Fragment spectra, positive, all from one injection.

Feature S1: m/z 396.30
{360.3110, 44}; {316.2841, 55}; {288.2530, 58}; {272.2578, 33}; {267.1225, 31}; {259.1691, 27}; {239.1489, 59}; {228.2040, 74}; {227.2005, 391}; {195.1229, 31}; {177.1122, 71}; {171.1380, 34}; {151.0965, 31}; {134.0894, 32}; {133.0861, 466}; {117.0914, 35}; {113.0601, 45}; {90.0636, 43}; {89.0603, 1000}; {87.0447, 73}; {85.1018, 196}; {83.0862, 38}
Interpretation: By mass alone: 89.0603 C4H9O2+, 87.0447 C4H7O2+, 85.1018 C6H13+. Formula: undetermined. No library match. Elutes at 1354 s.

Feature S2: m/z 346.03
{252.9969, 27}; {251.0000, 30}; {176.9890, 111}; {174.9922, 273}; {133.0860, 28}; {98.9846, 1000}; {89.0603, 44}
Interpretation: Formula: undetermined. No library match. Elutes at 1355 s.

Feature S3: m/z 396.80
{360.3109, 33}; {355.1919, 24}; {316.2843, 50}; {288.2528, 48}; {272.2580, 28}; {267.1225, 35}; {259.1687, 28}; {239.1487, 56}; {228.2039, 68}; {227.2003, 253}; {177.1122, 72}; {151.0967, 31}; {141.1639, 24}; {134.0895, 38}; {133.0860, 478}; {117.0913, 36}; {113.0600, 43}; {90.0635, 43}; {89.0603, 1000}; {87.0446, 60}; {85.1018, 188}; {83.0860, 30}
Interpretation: By mass alone: 89.0603 C4H9O2+, 87.0446 C4H7O2+, 85.1018 C6H13+. Formula: undetermined. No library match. Elutes at 1356 s.

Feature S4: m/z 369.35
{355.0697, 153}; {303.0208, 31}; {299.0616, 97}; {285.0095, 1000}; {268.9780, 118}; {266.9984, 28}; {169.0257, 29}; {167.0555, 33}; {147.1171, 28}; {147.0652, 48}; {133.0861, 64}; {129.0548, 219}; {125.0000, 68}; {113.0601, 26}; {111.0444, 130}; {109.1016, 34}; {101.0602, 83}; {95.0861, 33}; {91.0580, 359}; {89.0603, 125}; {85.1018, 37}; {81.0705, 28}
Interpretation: By mass alone: 111.0444 C6H7O2+, 101.0602 C5H9O2+, 89.0603 C4H9O2+. Formula: undetermined. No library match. Elutes at 1357 s.

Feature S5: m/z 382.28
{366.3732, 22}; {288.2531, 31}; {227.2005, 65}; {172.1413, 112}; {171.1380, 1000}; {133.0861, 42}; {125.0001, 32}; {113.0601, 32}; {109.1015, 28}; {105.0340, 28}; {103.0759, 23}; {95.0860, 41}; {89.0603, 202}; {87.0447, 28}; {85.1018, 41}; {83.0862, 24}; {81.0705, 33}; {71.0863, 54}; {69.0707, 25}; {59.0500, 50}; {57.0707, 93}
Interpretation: By mass alone: 89.0603 C4H9O2+, 71.0863 C5H11+, 59.0500 C3H7O+, 57.0707 C4H9+. Formula: undetermined. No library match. Elutes at 1358 s.

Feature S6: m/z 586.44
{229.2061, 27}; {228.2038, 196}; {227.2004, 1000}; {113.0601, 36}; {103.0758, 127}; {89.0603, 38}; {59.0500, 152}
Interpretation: By mass alone: 103.0758 C5H11O2+, 59.0500 C3H7O+. Formula: undetermined. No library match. Elutes at 1358 s.

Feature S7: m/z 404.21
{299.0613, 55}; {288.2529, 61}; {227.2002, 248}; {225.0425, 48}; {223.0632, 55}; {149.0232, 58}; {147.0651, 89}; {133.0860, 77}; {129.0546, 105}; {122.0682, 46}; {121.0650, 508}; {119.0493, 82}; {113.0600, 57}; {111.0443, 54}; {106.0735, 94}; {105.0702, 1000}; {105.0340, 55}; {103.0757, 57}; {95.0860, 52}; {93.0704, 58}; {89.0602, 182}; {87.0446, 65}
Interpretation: By mass alone: 113.0600 C6H9O2+, 111.0443 C6H7O2+, 105.0702 C8H9+, 103.0757 C5H11O2+, 95.0860 C7H11+, 93.0704 C7H9+, 89.0602 C4H9O2+, 87.0446 C4H7O2+. Formula: undetermined. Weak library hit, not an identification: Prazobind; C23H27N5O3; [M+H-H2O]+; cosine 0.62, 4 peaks. Elutes at 1358 s.

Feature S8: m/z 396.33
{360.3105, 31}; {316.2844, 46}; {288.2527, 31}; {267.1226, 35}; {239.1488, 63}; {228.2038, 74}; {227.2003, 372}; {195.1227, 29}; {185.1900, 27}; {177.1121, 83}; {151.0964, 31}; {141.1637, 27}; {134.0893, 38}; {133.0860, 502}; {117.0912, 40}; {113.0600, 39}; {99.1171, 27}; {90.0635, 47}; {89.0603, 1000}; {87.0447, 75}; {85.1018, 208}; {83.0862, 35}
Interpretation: By mass alone: 89.0603 C4H9O2+, 87.0447 C4H7O2+, 85.1018 C6H13+. Formula: undetermined. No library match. Elutes at 1360 s.

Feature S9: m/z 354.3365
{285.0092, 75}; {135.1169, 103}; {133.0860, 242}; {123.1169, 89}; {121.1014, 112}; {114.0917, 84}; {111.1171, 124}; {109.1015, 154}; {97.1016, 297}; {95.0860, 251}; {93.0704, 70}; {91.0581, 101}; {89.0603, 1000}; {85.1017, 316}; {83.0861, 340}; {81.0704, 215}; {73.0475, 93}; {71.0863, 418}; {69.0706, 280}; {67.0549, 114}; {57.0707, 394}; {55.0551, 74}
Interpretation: By mass alone: 135.1169 C10H15+, 123.1169 C9H15+, 121.1014 C9H13+, 114.0917 C6H12NO+, 111.1171 C8H15+, 109.1015 C8H13+, 97.1016 C7H13+, 95.0860 C7H11+, 93.0704 C7H9+, 89.0603 C4H9O2+, 85.1017 C6H13+, 83.0861 C6H11+, 81.0704 C6H9+, 71.0863 C5H11+, 69.0706 C5H9+, 67.0549 C5H7+, 57.0707 C4H9+, 55.0551 C4H7+. Formula: undetermined. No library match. Elutes at 1360 s.

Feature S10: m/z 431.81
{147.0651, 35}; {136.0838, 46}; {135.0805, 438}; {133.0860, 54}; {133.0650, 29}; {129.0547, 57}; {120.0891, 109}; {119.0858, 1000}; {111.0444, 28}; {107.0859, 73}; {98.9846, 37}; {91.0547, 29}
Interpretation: By mass alone: 119.0858 C9H11+, 107.0859 C8H11+. Formula: undetermined. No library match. Elutes at 1361 s.

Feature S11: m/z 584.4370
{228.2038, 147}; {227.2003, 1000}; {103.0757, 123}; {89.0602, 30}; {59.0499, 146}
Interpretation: By mass alone: 103.0757 C5H11O2+, 59.0499 C3H7O+. Formula: undetermined. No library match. Elutes at 1362 s.

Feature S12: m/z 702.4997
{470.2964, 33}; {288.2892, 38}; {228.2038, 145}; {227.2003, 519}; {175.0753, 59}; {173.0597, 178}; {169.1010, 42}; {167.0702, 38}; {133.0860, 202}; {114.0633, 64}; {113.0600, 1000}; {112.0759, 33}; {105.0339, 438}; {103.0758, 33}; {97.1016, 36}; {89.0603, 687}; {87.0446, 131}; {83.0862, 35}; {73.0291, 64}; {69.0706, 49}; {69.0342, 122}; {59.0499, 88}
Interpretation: By mass alone: 113.0600 C6H9O2+, 89.0603 C4H9O2+, 87.0446 C4H7O2+, 73.0291 C3H5O2+, 69.0342 C4H5O+, 59.0499 C3H7O+. Formula: undetermined. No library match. Elutes at 1362 s.

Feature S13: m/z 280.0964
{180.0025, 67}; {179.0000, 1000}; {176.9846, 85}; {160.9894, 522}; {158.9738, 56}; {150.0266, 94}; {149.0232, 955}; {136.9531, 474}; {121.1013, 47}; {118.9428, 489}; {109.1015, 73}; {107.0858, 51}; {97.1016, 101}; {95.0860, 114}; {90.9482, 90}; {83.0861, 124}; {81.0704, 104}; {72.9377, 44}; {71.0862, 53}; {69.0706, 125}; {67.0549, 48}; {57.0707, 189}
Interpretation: By mass alone: 109.1015 C8H13+, 107.0858 C8H11+, 97.1016 C7H13+, 95.0860 C7H11+, 83.0861 C6H11+, 81.0704 C6H9+, 71.0862 C5H11+, 69.0706 C5H9+, 57.0707 C4H9+. Formula: undetermined. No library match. Elutes at 1363 s.

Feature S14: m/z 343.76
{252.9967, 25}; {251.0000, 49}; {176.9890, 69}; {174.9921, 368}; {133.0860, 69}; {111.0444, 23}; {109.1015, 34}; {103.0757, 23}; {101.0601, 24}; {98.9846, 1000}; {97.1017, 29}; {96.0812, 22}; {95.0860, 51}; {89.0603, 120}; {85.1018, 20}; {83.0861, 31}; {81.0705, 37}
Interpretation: By mass alone: 95.0860 C7H11+, 89.0603 C4H9O2+. Formula: undetermined. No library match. Elutes at 1364 s.

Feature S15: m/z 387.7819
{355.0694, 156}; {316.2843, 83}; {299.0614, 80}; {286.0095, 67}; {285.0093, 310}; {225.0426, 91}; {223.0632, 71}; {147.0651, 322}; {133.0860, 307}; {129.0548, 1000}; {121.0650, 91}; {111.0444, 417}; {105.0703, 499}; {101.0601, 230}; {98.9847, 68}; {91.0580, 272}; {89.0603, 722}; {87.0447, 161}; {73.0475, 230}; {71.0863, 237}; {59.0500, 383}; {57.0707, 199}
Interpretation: By mass alone: 121.0650 C8H9O+, 111.0444 C6H7O2+, 105.0703 C8H9+, 101.0601 C5H9O2+, 89.0603 C4H9O2+, 87.0447 C4H7O2+, 71.0863 C5H11+, 59.0500 C3H7O+, 57.0707 C4H9+. Formula: undetermined. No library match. Elutes at 1365 s.

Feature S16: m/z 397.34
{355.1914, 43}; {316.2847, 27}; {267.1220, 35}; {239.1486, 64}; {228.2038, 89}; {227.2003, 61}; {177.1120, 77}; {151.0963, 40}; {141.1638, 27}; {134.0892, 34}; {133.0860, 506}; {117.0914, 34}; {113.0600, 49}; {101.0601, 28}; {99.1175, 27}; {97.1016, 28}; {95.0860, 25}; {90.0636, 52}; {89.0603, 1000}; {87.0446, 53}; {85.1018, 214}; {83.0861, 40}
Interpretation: By mass alone: 89.0603 C4H9O2+, 87.0446 C4H7O2+, 85.1018 C6H13+. Formula: undetermined. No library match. Elutes at 1365 s.

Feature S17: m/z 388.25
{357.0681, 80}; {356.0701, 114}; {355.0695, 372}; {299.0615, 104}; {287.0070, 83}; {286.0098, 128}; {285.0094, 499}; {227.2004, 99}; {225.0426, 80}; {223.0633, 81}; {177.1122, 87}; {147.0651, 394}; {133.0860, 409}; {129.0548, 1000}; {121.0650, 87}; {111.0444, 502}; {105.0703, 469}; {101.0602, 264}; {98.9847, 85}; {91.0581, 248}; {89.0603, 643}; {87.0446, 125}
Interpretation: By mass alone: 121.0650 C8H9O+, 111.0444 C6H7O2+, 105.0703 C8H9+, 101.0602 C5H9O2+, 89.0603 C4H9O2+, 87.0446 C4H7O2+. Formula: undetermined. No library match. Elutes at 1366 s.

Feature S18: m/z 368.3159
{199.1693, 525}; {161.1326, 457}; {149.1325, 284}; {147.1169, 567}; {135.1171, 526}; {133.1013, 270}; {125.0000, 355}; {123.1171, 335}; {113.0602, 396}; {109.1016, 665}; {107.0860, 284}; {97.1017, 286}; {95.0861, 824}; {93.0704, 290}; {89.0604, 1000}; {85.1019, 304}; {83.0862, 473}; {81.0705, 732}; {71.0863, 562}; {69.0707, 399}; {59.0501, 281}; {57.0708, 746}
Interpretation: By mass alone: 161.1326 C12H17+, 149.1325 C11H17+, 147.1169 C11H15+, 135.1171 C10H15+, 123.1171 C9H15+, 113.0602 C6H9O2+, 109.1016 C8H13+, 107.0860 C8H11+, 97.1017 C7H13+, 95.0861 C7H11+, 93.0704 C7H9+, 89.0604 C4H9O2+, 85.1019 C6H13+, 83.0862 C6H11+, 81.0705 C6H9+, 71.0863 C5H11+, 69.0707 C5H9+, 59.0501 C3H7O+, 57.0708 C4H9+. Formula: undetermined. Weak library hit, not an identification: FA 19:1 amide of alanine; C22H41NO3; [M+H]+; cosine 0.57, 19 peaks. Elutes at 1367 s.

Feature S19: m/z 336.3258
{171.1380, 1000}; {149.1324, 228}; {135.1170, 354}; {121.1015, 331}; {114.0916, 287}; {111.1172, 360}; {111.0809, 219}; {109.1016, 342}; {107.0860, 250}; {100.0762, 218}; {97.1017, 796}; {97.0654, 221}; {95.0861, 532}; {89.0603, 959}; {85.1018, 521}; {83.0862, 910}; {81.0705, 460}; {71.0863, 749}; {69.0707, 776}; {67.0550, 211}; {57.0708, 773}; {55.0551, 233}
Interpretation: By mass alone: 135.1170 C10H15+, 121.1015 C9H13+, 114.0916 C6H12NO+, 111.1172 C8H15+, 111.0809 C7H11O+, 109.1016 C8H13+, 107.0860 C8H11+, 100.0762 C5H10NO+, 97.1017 C7H13+, 97.0654 C6H9O+, 95.0861 C7H11+, 89.0603 C4H9O2+, 85.1018 C6H13+, 83.0862 C6H11+, 81.0705 C6H9+, 71.0863 C5H11+, 69.0707 C5H9+, 67.0550 C5H7+, 57.0708 C4H9+, 55.0551 C4H7+. Formula: undetermined. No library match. Elutes at 1367 s.

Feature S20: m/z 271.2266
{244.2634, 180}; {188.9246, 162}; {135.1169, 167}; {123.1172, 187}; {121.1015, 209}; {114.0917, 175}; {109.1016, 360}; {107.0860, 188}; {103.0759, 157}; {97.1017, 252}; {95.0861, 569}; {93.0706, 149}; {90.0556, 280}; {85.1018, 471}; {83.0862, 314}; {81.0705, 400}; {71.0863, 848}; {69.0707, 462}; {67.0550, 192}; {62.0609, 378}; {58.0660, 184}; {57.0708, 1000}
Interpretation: By mass alone: 123.1172 C9H15+, 109.1016 C8H13+, 103.0759 C5H11O2+, 97.1017 C7H13+, 95.0861 C7H11+, 85.1018 C6H13+, 83.0862 C6H11+, 81.0705 C6H9+, 71.0863 C5H11+, 69.0707 C5H9+, 67.0550 C5H7+, 62.0609 C2H8NO+, 58.0660 C3H8N+, 57.0708 C4H9+. Formula: undetermined. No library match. Elutes at 1367 s.

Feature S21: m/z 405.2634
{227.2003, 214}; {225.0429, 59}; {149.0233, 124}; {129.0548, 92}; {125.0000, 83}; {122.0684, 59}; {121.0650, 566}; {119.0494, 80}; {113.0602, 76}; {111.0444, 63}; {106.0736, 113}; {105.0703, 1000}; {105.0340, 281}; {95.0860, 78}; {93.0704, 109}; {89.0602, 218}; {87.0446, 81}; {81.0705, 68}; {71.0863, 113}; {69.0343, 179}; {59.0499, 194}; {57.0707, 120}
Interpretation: By mass alone: 113.0602 C6H9O2+, 111.0444 C6H7O2+, 105.0703 C8H9+, 95.0860 C7H11+, 93.0704 C7H9+, 89.0602 C4H9O2+, 87.0446 C4H7O2+, 81.0705 C6H9+, 71.0863 C5H11+, 69.0343 C4H5O+, 59.0499 C3H7O+, 57.0707 C4H9+. Formula: undetermined. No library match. Elutes at 1367 s.

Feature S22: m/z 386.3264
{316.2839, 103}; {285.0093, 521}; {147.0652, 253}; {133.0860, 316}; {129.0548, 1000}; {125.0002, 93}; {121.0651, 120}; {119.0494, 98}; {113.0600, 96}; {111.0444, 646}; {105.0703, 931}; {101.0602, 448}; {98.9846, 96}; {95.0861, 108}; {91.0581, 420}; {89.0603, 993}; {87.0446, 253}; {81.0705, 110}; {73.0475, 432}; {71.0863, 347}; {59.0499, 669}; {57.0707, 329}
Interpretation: By mass alone: 121.0651 C8H9O+, 113.0600 C6H9O2+, 111.0444 C6H7O2+, 105.0703 C8H9+, 101.0602 C5H9O2+, 95.0861 C7H11+, 89.0603 C4H9O2+, 87.0446 C4H7O2+, 81.0705 C6H9+, 71.0863 C5H11+, 59.0499 C3H7O+, 57.0707 C4H9+. Formula: undetermined. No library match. Elutes at 1367 s.

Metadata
Sample origin: Theonella swinhoei
Acquired on: Q Exactive
Preparation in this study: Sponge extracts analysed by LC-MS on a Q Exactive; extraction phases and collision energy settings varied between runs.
Title: Theonella swinhoei (white chemotype)
